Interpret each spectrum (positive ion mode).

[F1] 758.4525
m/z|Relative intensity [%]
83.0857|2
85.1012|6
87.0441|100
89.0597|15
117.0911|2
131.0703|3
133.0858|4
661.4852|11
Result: Low-mass fragments fit 89.0597 C4H9O2+, 87.0441 C4H7O2+, 85.1012 C6H13+. Tentative formulas, best first: C39H70NO9P2+ (score 0.35, explains 100%). It comes off at 455 s.

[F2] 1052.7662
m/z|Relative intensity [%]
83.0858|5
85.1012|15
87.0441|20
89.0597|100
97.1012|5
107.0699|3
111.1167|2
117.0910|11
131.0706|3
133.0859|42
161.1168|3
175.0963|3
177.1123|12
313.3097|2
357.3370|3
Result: Tentatively CCCCCCCCCCCCCCCCOCCOCCOCCOCCOCCOCCOCCOCCOCCOCCOCCOCCOCCOCCOCCOCCOCCOCCO or a related isomer (C52H106O19, [M+NH4]+). Confidence 0.68. It comes off at 457 s.
Ranked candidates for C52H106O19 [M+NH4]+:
  0.68 CCCCCCCCCCCCCCCCOCCOCCOCCOCCOCCOCCOCCOCCOCCOCCOCCOCCOCCOCCOCCOCCOCCOCCO
  0.32 not listed
Peaks:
  83.0858 C6H11+
  85.1012 C6H13+
  87.0441 C4H7O2+
  89.0597 C4H9O2+
  97.1012 C7H13+
  117.0910 C6H13O2+
  177.1123 C8H17O4+

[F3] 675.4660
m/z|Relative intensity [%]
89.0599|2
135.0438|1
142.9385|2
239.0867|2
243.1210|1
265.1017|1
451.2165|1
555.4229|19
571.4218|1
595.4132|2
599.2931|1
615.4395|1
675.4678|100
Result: Likely formula C34H68O11 ([M+Na]+, ion C34H68NaO11+). This ion alone may not settle the call. Confidence 0.73. It comes off at 462 s.
Peaks:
  89.0599 C4H9O2+
  135.0438 C8H7O2+
  555.4229 C30H60NaO7+
  571.4218 C32H59O8+
  675.4678 C34H68NaO11+ precursor

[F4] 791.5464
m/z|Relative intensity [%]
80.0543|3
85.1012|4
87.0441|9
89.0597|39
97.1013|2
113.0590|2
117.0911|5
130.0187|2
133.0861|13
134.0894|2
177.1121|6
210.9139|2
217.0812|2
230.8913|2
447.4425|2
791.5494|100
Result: Tentative composition C40H80NaO13+. This ion alone may not settle the call. Confidence 0.61. It comes off at 475 s.
Peaks:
  85.1012 C6H13+
  87.0441 C4H7O2+
  89.0597 C4H9O2+
  97.1013 C7H13+
  113.0590 C6H9O2+
  117.0911 C6H13O2+
  177.1121 C8H17O4+
  791.5494 C40H80NaO13+ precursor

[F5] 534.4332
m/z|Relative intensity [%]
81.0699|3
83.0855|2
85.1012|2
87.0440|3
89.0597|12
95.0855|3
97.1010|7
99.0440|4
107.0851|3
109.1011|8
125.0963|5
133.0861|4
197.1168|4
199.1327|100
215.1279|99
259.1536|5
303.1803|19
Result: Low-mass fragments fit 125.0963 C8H13O+, 109.1011 C8H13+, 97.1010 C7H13+, 89.0597 C4H9O2+. It comes off at 476 s.

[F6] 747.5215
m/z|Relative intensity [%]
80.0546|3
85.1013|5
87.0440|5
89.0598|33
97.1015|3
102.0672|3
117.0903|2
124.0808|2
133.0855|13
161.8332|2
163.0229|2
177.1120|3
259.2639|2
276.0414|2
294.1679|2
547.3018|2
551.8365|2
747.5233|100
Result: Low-mass fragments fit 97.1015 C7H13+, 89.0598 C4H9O2+, 87.0440 C4H7O2+, 85.1013 C6H13+. Possible markers: 89.0598 (polyethylene glycol unit). It comes off at 478 s.

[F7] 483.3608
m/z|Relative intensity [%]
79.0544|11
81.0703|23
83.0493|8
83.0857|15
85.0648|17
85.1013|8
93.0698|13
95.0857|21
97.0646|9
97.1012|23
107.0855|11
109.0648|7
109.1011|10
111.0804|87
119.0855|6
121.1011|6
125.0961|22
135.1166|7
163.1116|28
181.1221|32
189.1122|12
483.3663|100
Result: Low-mass fragments fit 163.1116 C11H15O+, 135.1166 C10H15+, 125.0961 C8H13O+, 121.1011 C9H13+, 119.0855 C9H11+, 111.0804 C7H11O+, 109.1011 C8H13+, 109.0648 C7H9O+, 107.0855 C8H11+, 97.1012 C7H13+, 97.0646 C6H9O+, 95.0857 C7H11+, 93.0698 C7H9+, 85.1013 C6H13+, 85.0648 C5H9O+, 83.0857 C6H11+, 83.0493 C5H7O+, 81.0703 C6H9+, 79.0544 C6H7+. It comes off at 490 s.

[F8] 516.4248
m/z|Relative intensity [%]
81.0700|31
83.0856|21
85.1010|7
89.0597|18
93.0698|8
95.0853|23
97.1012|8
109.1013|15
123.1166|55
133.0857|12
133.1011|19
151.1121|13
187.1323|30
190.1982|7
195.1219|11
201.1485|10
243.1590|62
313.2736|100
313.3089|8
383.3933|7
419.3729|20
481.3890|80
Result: Tentative composition C29H58NO6+. It comes off at 493 s.
Peaks:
  81.0700 C6H9+
  83.0856 C6H11+
  85.1010 C6H13+
  93.0698 C7H9+
  95.0853 C7H11+
  97.1012 C7H13+
  109.1013 C8H13+
  123.1166 C9H15+
  151.1121 C10H15O+
  187.1323 C10H19O3+
  195.1219 C8H19O5+
  201.1485 C11H21O3+
  243.1590 C13H23O4+
  313.2736 C19H37O3+
  419.3729 C24H51O5+ (C5H7NO lost)
  481.3890 C29H53O5+ (H2O + NH3 lost)

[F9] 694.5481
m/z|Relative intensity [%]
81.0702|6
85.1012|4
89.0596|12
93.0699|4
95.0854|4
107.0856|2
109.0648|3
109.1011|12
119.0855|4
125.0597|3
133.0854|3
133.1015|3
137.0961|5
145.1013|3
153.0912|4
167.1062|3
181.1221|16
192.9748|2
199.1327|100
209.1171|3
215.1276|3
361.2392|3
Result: Tentative composition C37H76NO10+. This ion alone may not settle the call. Confidence 0.58. It comes off at 494 s.
Peaks:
  81.0702 C6H9+
  95.0854 C7H11+
  109.1011 C8H13+
  137.0961 C9H13O+
  153.0912 C9H13O2+
  181.1221 C11H17O2+
  199.1327 C11H19O3+

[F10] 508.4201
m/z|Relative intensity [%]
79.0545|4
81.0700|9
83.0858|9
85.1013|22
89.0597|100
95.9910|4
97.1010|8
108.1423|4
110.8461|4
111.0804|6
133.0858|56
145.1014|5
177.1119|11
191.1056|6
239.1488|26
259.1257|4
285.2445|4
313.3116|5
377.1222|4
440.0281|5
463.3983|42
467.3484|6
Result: Likely formula C27H54O7 ([M+NH4]+, ion C27H58NO7+). Confidence 0.79. It comes off at 496 s.
Peaks:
  79.0545 C6H7+
  81.0700 C6H9+
  83.0858 C6H11+
  85.1013 C6H13+
  97.1010 C7H13+
  111.0804 C7H11O+
  145.1014 C11H13+
  239.1488 C10H23O6+
  463.3983 C26H55O6+ (CH3NO lost)

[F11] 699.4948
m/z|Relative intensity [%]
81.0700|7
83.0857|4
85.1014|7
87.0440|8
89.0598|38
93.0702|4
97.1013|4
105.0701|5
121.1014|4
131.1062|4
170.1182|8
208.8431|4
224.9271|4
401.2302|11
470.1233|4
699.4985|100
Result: Low-mass fragments fit 131.1062 C7H15O2+, 121.1014 C9H13+, 105.0701 C8H9+, 97.1013 C7H13+, 93.0702 C7H9+, 89.0598 C4H9O2+, 87.0440 C4H7O2+, 85.1014 C6H13+, 83.0857 C6H11+, 81.0700 C6H9+. Possible markers: 89.0598 (polyethylene glycol unit). It comes off at 498 s.

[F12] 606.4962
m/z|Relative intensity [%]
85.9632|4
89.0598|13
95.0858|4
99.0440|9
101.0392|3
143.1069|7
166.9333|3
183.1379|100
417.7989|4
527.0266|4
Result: Low-mass fragments fit 143.1069 C8H15O2+, 99.0440 C5H7O2+, 89.0598 C4H9O2+. It comes off at 510 s.

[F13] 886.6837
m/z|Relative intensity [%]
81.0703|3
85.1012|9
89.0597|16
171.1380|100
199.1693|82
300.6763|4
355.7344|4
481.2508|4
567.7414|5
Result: Low-mass fragments fit 171.1380 C10H19O2+, 89.0597 C4H9O2+, 85.1012 C6H13+. Possible markers: 89.0597 (polyethylene glycol unit). It comes off at 517 s.

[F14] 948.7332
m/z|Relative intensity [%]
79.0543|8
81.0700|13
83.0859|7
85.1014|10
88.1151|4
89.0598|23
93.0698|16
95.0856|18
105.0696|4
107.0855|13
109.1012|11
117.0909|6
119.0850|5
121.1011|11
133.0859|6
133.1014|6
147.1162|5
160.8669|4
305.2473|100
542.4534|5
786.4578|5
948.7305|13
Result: Low-mass fragments fit 121.1011 C9H13+, 117.0909 C6H13O2+, 109.1012 C8H13+, 107.0855 C8H11+, 95.0856 C7H11+, 93.0698 C7H9+, 89.0598 C4H9O2+, 85.1014 C6H13+, 83.0859 C6H11+, 81.0700 C6H9+, 79.0543 C6H7+. Possible markers: 89.0598 (polyethylene glycol unit). It comes off at 548 s.

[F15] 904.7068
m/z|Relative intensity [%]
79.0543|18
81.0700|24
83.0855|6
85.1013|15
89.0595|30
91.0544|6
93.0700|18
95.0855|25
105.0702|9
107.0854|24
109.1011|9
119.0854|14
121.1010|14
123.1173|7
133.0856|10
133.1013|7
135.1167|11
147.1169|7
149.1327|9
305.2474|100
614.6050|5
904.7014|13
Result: Low-mass fragments fit 149.1327 C11H17+, 147.1169 C11H15+, 135.1167 C10H15+, 123.1173 C9H15+, 121.1010 C9H13+, 119.0854 C9H11+, 109.1011 C8H13+, 107.0854 C8H11+, 105.0702 C8H9+, 95.0855 C7H11+, 93.0700 C7H9+, 91.0544 C7H7+, 89.0595 C4H9O2+, 85.1013 C6H13+, 83.0855 C6H11+, 81.0700 C6H9+, 79.0543 C6H7+. Possible markers: 89.0595 (polyethylene glycol unit). It comes off at 550 s.

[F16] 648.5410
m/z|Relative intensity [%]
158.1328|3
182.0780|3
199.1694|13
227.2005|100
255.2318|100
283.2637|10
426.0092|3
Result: Tentative formulas, best first: C36H74NO8+ (score 0.88, explains 89%). Assuming C36H74NO8+: fragments: 283.2637 C18H35O2+, 255.2318 C16H31O2+, 227.2005 C14H27O2+, 199.1694 C12H23O2+. It comes off at 552 s.

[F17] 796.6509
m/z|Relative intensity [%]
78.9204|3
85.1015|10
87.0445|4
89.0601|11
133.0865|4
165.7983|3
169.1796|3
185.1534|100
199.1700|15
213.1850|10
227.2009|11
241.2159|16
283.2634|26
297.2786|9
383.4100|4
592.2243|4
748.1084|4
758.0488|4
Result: Low-mass fragments fit 89.0601 C4H9O2+, 85.1015 C6H13+. It comes off at 554 s.

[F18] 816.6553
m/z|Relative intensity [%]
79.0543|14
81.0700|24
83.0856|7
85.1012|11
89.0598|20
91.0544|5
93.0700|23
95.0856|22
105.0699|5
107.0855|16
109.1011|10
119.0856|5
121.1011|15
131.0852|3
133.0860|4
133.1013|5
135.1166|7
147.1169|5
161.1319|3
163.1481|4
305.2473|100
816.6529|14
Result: Low-mass fragments fit 135.1166 C10H15+, 121.1011 C9H13+, 119.0856 C9H11+, 109.1011 C8H13+, 107.0855 C8H11+, 105.0699 C8H9+, 95.0856 C7H11+, 93.0700 C7H9+, 91.0544 C7H7+, 89.0598 C4H9O2+, 85.1012 C6H13+, 83.0856 C6H11+, 81.0700 C6H9+, 79.0543 C6H7+. Possible markers: 89.0598 (polyethylene glycol unit). It comes off at 555 s.

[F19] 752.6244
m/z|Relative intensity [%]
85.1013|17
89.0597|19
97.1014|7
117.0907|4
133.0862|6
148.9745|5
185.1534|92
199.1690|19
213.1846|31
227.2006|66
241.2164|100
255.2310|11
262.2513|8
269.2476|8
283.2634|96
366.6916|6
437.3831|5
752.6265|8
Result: Tentative formulas, best first: C41H86NO10+ (score 0.71, explains 88%). Assuming C41H86NO10+: assigned ions: 283.2634 C18H35O2+, 269.2476 C17H33O2+, 255.2310 C16H31O2+, 241.2164 C15H29O2+, 227.2006 C14H27O2+, 213.1846 C13H25O2+, 199.1690 C12H23O2+, 185.1534 C11H21O2+, 117.0907 C6H13O2+, 97.1014 C7H13+, 85.1013 C6H13+. It comes off at 556 s.

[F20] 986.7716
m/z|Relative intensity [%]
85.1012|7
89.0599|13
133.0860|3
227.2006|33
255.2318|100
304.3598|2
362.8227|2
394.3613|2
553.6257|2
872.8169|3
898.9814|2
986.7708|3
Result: Low-mass fragments fit 89.0599 C4H9O2+, 85.1012 C6H13+. It comes off at 557 s.

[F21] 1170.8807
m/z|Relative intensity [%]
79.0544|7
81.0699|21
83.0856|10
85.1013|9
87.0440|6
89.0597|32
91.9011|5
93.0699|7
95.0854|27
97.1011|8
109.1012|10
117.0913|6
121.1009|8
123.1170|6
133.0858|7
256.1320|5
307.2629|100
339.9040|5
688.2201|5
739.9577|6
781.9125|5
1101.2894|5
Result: Low-mass fragments fit 123.1170 C9H15+, 121.1009 C9H13+, 117.0913 C6H13O2+, 109.1012 C8H13+, 97.1011 C7H13+, 95.0854 C7H11+, 93.0699 C7H9+, 89.0597 C4H9O2+, 87.0440 C4H7O2+, 85.1013 C6H13+, 83.0856 C6H11+, 81.0699 C6H9+, 79.0544 C6H7+. Possible markers: 89.0597 (polyethylene glycol unit). It comes off at 557 s.

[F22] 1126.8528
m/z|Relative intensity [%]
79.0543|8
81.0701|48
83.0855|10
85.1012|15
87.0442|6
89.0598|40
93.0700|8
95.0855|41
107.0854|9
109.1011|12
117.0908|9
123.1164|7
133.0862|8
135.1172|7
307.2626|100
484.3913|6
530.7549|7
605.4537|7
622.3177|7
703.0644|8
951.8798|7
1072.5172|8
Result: Low-mass fragments fit 135.1172 C10H15+, 123.1164 C9H15+, 117.0908 C6H13O2+, 109.1011 C8H13+, 107.0854 C8H11+, 95.0855 C7H11+, 93.0700 C7H9+, 89.0598 C4H9O2+, 87.0442 C4H7O2+, 85.1012 C6H13+, 83.0855 C6H11+, 81.0701 C6H9+, 79.0543 C6H7+. Possible markers: 89.0598 (polyethylene glycol unit). It comes off at 558 s.

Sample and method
Species named by the depositors: Homo sapiens
Instrument: Q Exactive
Sample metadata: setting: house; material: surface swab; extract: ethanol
Study: Homechem LCMS data
Repository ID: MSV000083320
